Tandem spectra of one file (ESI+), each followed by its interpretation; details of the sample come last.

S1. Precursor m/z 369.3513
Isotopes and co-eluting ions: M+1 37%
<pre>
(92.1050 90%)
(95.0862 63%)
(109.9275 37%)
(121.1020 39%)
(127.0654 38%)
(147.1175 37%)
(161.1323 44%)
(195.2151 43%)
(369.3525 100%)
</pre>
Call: Composition C27H45+; not identified further. A better scan would help confirm this. Eluted at 166 s. CE 30.

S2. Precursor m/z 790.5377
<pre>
(81.0707 6%) C6H9+
(86.0971 7%) C5H12N+
(95.0861 6%) C7H11+
(184.0735 100%) C5H15NO4P+
(605.5511 6%) C39H73O4+
(649.5187 11%)
</pre>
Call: Composition C45H77NO8P+; not identified further. Likely class: Glycerophospholipids. A better scan would help confirm this. Confidence 0.98. The spectrum may be mixed. Eluted at 168 s. CE 30.

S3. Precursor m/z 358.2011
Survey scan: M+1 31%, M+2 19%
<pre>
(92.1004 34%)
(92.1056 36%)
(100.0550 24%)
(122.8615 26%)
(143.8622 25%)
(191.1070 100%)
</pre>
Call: Ion formula probably C21H28NO4+. A better scan would help confirm this. Much of the strong signal is not assigned to this ion. Eluted at 168 s. CE 30.

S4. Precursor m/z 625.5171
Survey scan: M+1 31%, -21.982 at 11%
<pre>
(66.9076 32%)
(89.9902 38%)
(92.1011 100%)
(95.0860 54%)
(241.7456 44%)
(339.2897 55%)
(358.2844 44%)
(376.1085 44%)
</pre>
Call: Composition C39H70NaO4+; not identified further. Another ion of the same compound would help confirm this. Much of the strong signal is not assigned to this ion. Eluted at 169 s. CE 30.

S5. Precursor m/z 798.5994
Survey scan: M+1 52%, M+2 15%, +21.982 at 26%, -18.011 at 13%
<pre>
(86.0973 7%) C5H12N+
(184.0736 100%) C5H15NO4P+
</pre>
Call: Ion formula probably C45H85NO8P+. Likely class: Glycerophospholipids. Confidence 0.89. Eluted at 170 s. CE 30.

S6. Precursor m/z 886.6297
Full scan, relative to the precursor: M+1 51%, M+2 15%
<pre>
(86.0971 8%) C5H12N+
(92.1027 6%)
(184.0736 100%)
</pre>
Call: Ion formula probably C50H90NNaO8P+. Another ion of the same compound would help confirm this. Confidence 0.79. Eluted at 172 s. CE 30.

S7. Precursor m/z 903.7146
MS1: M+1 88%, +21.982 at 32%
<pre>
(86.0973 6%) C5H12N+
(184.0735 100%) C5H15NO4P+
(433.4700 4%)
</pre>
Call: Probably PC 42:2;O, C50H96NO9P, as [M+NH4]+. A better scan would help confirm this. Confidence 0.74. Eluted at 172 s. CE 30.

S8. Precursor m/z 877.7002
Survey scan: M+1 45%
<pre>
(86.0971 5%) C5H12N+
(92.1031 12%)
(184.0735 100%) C5H15NO4P+
</pre>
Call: Tentatively the lipid PS O-42:1 (C48H94NO9P, [M+NH4]+). A better scan would help confirm this. Confidence 0.69. Eluted at 173 s. CE 30.

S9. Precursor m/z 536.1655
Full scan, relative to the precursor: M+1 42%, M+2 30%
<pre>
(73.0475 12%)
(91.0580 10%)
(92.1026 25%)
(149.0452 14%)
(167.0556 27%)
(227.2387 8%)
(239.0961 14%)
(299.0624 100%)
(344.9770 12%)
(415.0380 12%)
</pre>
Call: Reads as siloxane background ion. Confidence 0.95. Eluted at 173 s. CE 30.

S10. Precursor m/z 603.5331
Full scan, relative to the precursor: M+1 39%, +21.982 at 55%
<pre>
(57.0708 32%) C4H9+
(67.0551 46%) C5H7+
(69.0707 59%) C5H9+
(81.0706 63%) C6H9+
(83.0863 37%) C6H11+
(92.1046 100%)
(95.0862 51%) C7H11+
(97.1018 41%) C7H13+
(109.1016 47%) C8H13+
(603.5372 57%) C39H71O4+ precursor
</pre>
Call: Composition C39H71O4+; not identified further. Likely class: Glycerolipids. Confidence 1.00. Eluted at 173 s. CE 30.

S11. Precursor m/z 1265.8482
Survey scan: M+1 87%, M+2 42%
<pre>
(188.0394 14%)
(241.2292 13%) C14H29N2O+
(264.2690 100%) C18H34N+
(264.7970 12%)
(282.2787 15%)
(337.0701 14%) C14H13N2O8+
(1060.0769 13%)
(1237.5554 14%)
</pre>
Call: Ion C65H121N2O21+, likely [M+H]+ of C65H120N2O21; structure open. Confidence 0.72. Eluted at 173 s. CE 30.
Chance of each structure for C65H120N2O21 [M+H]+: GM3 d18:1/24:0, CCCCCCCCCCCCCC=CC(O)C(COC1OC(CO)C(OC2OC(CO)C(O)C(OC3(C(=O)O)CC(O)C(NC(C)=O)C(C(O)C(O)CO)O3)C2O)C(O)C1O)NC(=O)CCCCCCCCCCCCCCCCCCCCCCC 0.39; GM3 d20:1/22:0, CCCCCCCCCCCCCCCC=CC(O)C(COC1OC(CO)C(OC2OC(CO)C(O)C(OC3(C(=O)O)CC(O)C(NC(C)=O)C(C(O)C(O)CO)O3)C2O)C(O)C1O)NC(=O)CCCCCCCCCCCCCCCCCCCCC 0.07; other 0.54

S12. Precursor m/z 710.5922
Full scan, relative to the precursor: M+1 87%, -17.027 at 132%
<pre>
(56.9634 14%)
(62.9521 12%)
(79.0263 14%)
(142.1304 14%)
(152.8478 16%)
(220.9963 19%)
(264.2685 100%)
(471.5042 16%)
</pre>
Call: Ion formula probably C42H80NO7+. Eluted at 173 s. CE 30.

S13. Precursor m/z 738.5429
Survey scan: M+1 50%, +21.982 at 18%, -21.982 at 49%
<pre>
(67.0551 36%) C5H7+
(79.0549 38%) C6H7+
(81.0710 46%) C6H9+
(91.0548 42%) C7H7+
(93.0705 32%) C7H9+
(119.0859 44%) C9H11+
(121.1014 37%) C9H13+
(184.0735 33%) C5H15NO4P+
(361.2731 100%)
(378.2766 52%)
</pre>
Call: Ion formula probably C42H77NO7P+. Likely class: Glycerophospholipids. Confidence 0.80. Eluted at 174 s. CE 30.

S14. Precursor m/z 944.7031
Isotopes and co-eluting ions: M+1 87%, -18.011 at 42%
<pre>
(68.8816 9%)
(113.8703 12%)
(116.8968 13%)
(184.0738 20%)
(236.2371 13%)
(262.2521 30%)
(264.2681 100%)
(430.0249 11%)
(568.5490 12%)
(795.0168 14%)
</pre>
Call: Composition C52H98NO13+; not identified further. Eluted at 176 s. CE 30.

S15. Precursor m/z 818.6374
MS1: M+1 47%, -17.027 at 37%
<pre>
(86.0971 7%) C5H12N+
(184.0735 100%)
</pre>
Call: Ion formula probably C47H90NNaO6P+. Another ion of the same compound would help confirm this. Confidence 0.54. Eluted at 176 s. CE 30.

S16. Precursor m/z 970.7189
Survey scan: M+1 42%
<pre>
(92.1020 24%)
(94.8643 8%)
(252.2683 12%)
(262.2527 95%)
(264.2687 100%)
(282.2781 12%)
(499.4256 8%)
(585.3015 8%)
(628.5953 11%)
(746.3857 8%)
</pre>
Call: Composition C54H100NO13+; not identified further. A better scan would help confirm this. Eluted at 177 s. CE 30.

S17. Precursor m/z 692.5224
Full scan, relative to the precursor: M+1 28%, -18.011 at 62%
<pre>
(71.0863 15%) C5H11+
(86.0970 11%) C5H12N+
(92.1001 20%)
(92.1061 15%)
(95.0864 10%) C7H11+
(184.0735 100%) C5H15NO4P+
(489.0512 9%)
(529.3955 10%)
(551.5046 40%) C35H67O4+
(645.7924 10%)
</pre>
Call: Ion formula probably C37H75NO8P+. Likely class: Glycerophospholipids. Confidence 0.88. Eluted at 177 s. CE 30.

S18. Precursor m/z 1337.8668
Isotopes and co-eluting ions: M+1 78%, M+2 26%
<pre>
(138.0549 100%) C7H8NO2+
(168.0659 57%) C8H10NO3+
(264.2686 54%)
(534.7975 29%)
</pre>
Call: Ion formula probably C68H125N2O23+. A better scan would help confirm this. Confidence 0.80. Eluted at 177 s. CE 30.

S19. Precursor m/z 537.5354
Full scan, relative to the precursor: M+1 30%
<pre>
(281.2953 23%) C18H37N2+
(282.2793 100%) C18H36NO+
(299.3059 22%) C18H39N2O+
</pre>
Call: [M+H]+ of C34H68N2O2; probably N-[2-(hexadecanoylamino)ethyl]hexadecanamide, CCCCCCCCCCCCCCCC(=O)NCCNC(=O)CCCCCCCCCCCCCCC or a near isomer. Likely class: Fatty Acyls. Confidence 0.73. Eluted at 178 s. CE 30.
Chance of each structure for C34H68N2O2 [M+H]+: N-[2-(hexadecanoylamino)ethyl]hexadecanamide, CCCCCCCCCCCCCCCC(=O)NCCNC(=O)CCCCCCCCCCCCCCC 0.73; 2-hexyl-N-[2-(2-hexyldecanoylamino)ethyl]decanamide, CCCCCCCCC(CCCCCC)C(=O)NCCNC(=O)C(CCCCCC)CCCCCCCC 0.04; other 0.23

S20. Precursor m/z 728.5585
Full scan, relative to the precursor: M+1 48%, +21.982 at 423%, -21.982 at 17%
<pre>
(69.0707 20%) C5H9+
(81.0708 30%) C6H9+
(83.0862 21%) C6H11+
(95.0866 27%) C7H11+
(97.1017 16%) C7H13+
(109.1018 17%) C8H13+
(264.2687 81%) C18H34N+
(337.2739 38%)
(339.2899 100%) C21H39O3+
(390.2762 19%)
</pre>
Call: Ion C41H79NO7P+, likely [M+H]+ of C41H78NO7P; structure open. Likely class: Glycerophospholipids. Confidence 0.98. Eluted at 178 s. CE 30.

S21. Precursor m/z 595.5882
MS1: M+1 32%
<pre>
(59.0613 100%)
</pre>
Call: Fragments with one fitting formula: 59.0613 C2H7N2+. Candidate ion formulas, none certain: C36H75N4O2+, score 0.15. Eluted at 178 s. CE 30.

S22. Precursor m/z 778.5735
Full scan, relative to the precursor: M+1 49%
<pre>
(67.0551 38%) C5H7+
(79.0551 27%) C6H7+
(81.0707 37%) C6H9+
(91.0549 23%) C7H7+
(93.0705 31%) C7H9+
(95.0862 36%) C7H11+
(184.0734 50%) C5H15NO4P+
(294.3163 24%) C20H40N+
(387.2893 100%)
(392.2922 28%)
</pre>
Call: Composition C45H81NO7P+; not identified further. Likely class: Glycerophospholipids. Confidence 1.00. Eluted at 179 s. CE 30.

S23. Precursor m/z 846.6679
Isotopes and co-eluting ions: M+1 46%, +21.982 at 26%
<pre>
(86.0971 5%) C5H12N+
(184.0735 100%)
</pre>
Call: Ion formula probably C49H94NNaO6P+. Another ion of the same compound would help confirm this. Confidence 0.55. Eluted at 179 s. CE 30.

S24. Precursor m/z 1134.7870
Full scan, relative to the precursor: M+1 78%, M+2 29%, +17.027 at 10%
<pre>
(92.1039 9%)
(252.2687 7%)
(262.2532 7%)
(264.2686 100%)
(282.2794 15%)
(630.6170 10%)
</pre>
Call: Composition C60H112NO18+; not identified further. A better scan would help confirm this. Eluted at 179 s. CE 30.

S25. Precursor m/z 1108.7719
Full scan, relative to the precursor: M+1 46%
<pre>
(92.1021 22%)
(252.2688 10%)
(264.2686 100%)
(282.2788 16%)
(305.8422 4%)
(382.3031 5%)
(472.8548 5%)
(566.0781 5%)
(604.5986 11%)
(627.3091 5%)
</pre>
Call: Ion formula probably C58H110NO18+. A better scan would help confirm this. Eluted at 179 s. CE 30.

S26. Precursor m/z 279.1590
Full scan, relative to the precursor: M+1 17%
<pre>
(57.0709 16%) C4H9+
(98.9759 7%)
(149.0236 100%) C8H5O3+
</pre>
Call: Tentatively MEHP, CCCCC(CC)COC(=O)c1ccccc1C(=O)O (C16H22O4, [M+H]+). Likely class: Benzene and substituted derivatives. Confidence 0.53. Eluted at 179 s. CE 30.
Chance of each structure for C16H22O4 [M+H]+: MEHP, CCCCC(CC)COC(=O)c1ccccc1C(=O)O 0.53; Dibutyl phthalate, CCCCOC(=O)c1ccccc1C(=O)OCCCC 0.08; Octyl hydrogen phthalate, CCCCCCCCOC(=O)c1ccccc1C(=O)O 0.06; Diisobutyl phthalate, CC(C)COC(=O)c1ccccc1C(=O)OCC(C)C 0.04; other 0.29

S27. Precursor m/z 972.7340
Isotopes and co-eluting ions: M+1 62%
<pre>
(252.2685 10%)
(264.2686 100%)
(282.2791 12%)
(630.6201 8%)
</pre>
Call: Ion formula probably C54H102NO13+. The call may need more than this one scan. Eluted at 181 s. CE 30.

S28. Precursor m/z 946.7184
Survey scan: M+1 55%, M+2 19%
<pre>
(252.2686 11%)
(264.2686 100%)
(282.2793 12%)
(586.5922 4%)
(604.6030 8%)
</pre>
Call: Composition C52H100NO13+; not identified further. A better scan would help confirm this. Eluted at 181 s. CE 30.

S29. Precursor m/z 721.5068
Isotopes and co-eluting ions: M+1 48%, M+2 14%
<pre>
(59.0613 100%) C2H7N2+
(184.0734 14%) C5H15NO4P+
</pre>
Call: Ion formula probably C44H70N2O4P+. Another ion of the same compound would help confirm this. Confidence 0.85. Eluted at 183 s. CE 30.

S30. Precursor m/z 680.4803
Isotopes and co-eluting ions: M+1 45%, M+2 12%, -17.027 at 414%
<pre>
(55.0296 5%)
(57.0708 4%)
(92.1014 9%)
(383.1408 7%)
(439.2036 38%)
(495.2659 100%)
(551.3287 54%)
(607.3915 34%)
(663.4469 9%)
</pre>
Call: Composition C42H67NO4P+; not identified further. Another ion of the same compound would help confirm this. Eluted at 183 s. CE 30.

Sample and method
Sample origin: Homo sapiens
Acquired on: Thermo Q Exactive Orbitrap
Strain: A375
Material: melanoma cells
Extract: methanol
Method: positive ion mode, C18 reversed phase
Sample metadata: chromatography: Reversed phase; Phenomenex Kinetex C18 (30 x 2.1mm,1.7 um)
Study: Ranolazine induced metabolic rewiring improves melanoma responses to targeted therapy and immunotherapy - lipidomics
